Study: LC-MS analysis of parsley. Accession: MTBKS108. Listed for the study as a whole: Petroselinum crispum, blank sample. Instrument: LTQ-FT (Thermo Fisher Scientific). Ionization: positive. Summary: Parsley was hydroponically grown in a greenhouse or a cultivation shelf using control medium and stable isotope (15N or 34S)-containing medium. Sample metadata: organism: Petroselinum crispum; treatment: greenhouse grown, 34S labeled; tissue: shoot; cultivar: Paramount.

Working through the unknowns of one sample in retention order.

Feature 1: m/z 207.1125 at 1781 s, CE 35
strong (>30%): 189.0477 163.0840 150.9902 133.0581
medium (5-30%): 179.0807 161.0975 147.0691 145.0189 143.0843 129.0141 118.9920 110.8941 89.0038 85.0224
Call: Ion formula probably C11H15N2O2+. Another ion of the same compound would help confirm this. Some main peaks are unassigned, so the spectrum may be mixed.

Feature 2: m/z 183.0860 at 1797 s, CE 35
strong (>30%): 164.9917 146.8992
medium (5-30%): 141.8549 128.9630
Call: Ion formula C6H15O6+; adduct and structure open. This scan alone may not settle the call. Some main peaks are unassigned, so the spectrum may be mixed.

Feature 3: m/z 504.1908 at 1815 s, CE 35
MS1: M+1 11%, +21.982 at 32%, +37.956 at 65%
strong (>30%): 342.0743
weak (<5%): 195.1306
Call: Ranked ion formulas (unconfirmed): C22H36NO8P2+ (score 0.47, explains 71%). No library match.

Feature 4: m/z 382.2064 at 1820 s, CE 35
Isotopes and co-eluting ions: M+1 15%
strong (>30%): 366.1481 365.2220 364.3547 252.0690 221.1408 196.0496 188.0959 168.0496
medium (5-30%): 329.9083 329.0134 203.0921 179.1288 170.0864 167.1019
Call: Ion formula probably C16H32NO9+. This scan alone may not settle the call. Some main peaks are unassigned, so the spectrum may be mixed.

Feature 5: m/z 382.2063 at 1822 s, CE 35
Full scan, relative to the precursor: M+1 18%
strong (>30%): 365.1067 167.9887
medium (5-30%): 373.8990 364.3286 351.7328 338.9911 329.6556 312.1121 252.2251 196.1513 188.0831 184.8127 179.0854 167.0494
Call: Ion formula probably C16H32NO9+. This scan alone may not settle the call. Some main peaks are unassigned, so the spectrum may be mixed.

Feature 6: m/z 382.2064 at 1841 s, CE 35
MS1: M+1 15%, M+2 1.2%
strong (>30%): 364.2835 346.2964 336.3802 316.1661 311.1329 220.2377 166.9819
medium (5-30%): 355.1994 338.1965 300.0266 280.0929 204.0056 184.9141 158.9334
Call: Ion formula probably C16H32NO9+. This scan alone may not settle the call. Some main peaks are unassigned, so the spectrum may be mixed.

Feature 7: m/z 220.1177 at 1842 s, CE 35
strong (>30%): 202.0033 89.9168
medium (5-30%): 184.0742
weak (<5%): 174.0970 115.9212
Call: Ion formula probably C9H18NO5+. This scan alone may not settle the call. Some main peaks are unassigned, so the spectrum may be mixed.

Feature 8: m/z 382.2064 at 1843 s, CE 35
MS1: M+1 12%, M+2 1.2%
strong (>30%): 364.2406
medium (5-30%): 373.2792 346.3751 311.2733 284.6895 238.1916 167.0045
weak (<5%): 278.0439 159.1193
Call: Ion formula probably C16H32NO9+. This scan alone may not settle the call. Some main peaks are unassigned, so the spectrum may be mixed.

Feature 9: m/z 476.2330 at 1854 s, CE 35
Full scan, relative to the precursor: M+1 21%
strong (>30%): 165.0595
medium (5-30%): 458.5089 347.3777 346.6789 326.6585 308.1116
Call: Ranked ion formulas (unconfirmed): C22H40NO6P2+ (score 0.14, explains 35%). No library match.

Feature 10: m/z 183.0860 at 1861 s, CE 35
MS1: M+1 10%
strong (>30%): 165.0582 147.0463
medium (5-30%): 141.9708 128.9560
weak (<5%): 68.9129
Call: Ion formula probably C6H15O6+. This scan alone may not settle the call. Some main peaks are unassigned, so the spectrum may be mixed.

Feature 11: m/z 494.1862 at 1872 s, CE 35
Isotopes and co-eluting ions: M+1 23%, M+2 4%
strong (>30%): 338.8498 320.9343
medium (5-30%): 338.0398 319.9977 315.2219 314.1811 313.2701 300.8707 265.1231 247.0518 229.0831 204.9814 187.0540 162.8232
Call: Ion formula C20H32NO13+; adduct and structure open. This scan alone may not settle the call. Some main peaks are unassigned, so the spectrum may be mixed.

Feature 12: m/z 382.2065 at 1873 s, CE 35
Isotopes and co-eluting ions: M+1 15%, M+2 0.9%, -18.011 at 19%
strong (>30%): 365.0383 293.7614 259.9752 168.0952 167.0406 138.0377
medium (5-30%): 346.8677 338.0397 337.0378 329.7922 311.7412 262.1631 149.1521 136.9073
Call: Ion formula C16H32NO9+; adduct and structure open. This scan alone may not settle the call. Some main peaks are unassigned, so the spectrum may be mixed.

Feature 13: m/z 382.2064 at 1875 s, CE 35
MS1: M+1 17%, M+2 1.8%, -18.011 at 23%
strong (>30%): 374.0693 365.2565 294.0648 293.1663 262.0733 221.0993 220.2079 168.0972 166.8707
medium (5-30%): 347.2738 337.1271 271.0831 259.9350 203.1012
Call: Ion formula C16H32NO9+; adduct and structure open. This scan alone may not settle the call. Some main peaks are unassigned, so the spectrum may be mixed.

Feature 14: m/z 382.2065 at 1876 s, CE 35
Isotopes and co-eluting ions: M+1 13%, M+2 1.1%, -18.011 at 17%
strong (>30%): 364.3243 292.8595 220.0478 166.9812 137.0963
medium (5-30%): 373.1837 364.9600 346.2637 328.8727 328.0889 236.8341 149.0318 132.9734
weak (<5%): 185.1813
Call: Ion formula C16H32NO9+; adduct and structure open. This scan alone may not settle the call. Some main peaks are unassigned, so the spectrum may be mixed.

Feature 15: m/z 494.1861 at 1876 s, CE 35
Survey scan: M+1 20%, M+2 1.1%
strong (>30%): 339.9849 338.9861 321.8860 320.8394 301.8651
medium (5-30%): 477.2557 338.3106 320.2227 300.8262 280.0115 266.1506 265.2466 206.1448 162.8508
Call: Ion formula C20H32NO13+; adduct and structure open. This scan alone may not settle the call. Some main peaks are unassigned, so the spectrum may be mixed.

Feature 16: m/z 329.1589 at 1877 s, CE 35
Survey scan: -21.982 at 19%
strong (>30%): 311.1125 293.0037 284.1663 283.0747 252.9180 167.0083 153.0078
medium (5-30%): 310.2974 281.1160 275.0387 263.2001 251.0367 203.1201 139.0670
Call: Ion formula probably C16H25O7+. Possibly formed in the source. Some main peaks are unassigned, so the spectrum may be mixed.

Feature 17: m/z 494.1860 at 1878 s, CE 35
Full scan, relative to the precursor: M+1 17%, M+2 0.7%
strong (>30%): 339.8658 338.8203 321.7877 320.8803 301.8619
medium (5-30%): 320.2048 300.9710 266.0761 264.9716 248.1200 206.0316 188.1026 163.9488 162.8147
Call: Ion formula C20H32NO13+; adduct and structure open. This scan alone may not settle the call. Some main peaks are unassigned, so the spectrum may be mixed.

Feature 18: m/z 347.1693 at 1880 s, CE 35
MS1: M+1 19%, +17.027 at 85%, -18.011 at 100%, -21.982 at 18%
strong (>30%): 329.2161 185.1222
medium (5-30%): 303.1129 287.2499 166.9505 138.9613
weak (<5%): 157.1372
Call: Ion formula probably C16H27O8+. Possibly formed in the source. Some main peaks are unassigned, so the spectrum may be mixed.

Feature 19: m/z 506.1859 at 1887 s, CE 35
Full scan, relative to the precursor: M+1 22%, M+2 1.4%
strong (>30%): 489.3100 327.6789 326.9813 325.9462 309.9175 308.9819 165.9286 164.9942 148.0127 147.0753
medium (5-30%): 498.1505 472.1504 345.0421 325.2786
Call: Ion formula C21H32NO13+; adduct and structure open. This scan alone may not settle the call. Some main peaks are unassigned, so the spectrum may be mixed.

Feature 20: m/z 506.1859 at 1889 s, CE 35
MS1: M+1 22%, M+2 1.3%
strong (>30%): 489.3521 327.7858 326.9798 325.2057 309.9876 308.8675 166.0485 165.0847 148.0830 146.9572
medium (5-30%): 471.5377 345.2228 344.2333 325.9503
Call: Ion formula C21H32NO13+; adduct and structure open. This scan alone may not settle the call. Some main peaks are unassigned, so the spectrum may be mixed.

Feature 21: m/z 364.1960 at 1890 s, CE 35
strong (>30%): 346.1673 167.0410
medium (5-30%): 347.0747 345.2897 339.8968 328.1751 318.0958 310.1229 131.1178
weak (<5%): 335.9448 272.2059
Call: Ion formula probably C16H30NO8+. Another ion of the same compound would help confirm this. Some main peaks are unassigned, so the spectrum may be mixed. The spectrum may be mixed.

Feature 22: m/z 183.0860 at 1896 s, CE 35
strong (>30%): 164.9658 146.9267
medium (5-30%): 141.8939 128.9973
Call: Ion formula probably C6H15O6+. This scan alone may not settle the call. Some main peaks are unassigned, so the spectrum may be mixed. The spectrum may be mixed.

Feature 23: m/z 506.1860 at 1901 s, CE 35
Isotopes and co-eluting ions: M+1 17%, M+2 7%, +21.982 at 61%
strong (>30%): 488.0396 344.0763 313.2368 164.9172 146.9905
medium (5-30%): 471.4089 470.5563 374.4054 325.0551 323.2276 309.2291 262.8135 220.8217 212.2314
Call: Ion formula C21H32NO13+; adduct and structure open. This scan alone may not settle the call. Some main peaks are unassigned, so the spectrum may be mixed.

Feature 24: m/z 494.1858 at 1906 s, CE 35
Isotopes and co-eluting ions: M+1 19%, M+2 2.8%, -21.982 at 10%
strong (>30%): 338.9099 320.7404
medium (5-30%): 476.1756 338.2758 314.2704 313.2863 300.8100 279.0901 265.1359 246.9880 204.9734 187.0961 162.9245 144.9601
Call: Ion formula C20H32NO13+; adduct and structure open. This scan alone may not settle the call. Some main peaks are unassigned, so the spectrum may be mixed.

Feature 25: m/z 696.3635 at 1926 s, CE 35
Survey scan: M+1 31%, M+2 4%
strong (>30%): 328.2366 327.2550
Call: Ranked ion formulas (unconfirmed): C41H50N3O7+ (score 0.10, explains 82%). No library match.

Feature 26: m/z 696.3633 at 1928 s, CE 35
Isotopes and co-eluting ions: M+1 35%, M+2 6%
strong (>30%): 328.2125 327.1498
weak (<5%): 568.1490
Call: Ranked ion formulas (unconfirmed): C41H50N3O7+ (score 0.10, explains 72%). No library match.

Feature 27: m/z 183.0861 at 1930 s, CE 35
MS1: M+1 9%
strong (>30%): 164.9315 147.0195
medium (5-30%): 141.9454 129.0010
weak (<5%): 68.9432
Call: Ion formula probably C6H15O6+. Some main peaks are unassigned, so the spectrum may be mixed.

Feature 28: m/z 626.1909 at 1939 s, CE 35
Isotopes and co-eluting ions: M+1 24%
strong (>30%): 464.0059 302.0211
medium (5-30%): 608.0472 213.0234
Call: Ranked ion formulas (unconfirmed): C24H36NO18+ (score 0.11, explains 43%). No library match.

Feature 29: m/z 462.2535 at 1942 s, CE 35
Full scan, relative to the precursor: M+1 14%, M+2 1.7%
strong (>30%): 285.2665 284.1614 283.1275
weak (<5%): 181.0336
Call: Ranked ion formulas (unconfirmed): C18H40NO12+ (score 0.28, explains 77%). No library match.
